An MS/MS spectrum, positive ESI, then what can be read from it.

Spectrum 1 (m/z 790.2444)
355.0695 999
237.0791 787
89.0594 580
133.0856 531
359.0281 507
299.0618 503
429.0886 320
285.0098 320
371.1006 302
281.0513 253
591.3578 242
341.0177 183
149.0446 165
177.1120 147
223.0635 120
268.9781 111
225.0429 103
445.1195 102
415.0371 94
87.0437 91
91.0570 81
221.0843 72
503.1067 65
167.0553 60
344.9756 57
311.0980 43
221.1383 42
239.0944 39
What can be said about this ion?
By mass alone: 149.0446 C5H9O5+, 89.0594 C4H9O2+, 87.0437 C4H7O2+. Possible markers: 89.0594 (polyethylene glycol unit). Observed at 693 s.

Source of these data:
Acquired on: Orbitrap ID-X
This injection: method: Orbitrap ID-X LC-MS/MS; run type: standard
Title: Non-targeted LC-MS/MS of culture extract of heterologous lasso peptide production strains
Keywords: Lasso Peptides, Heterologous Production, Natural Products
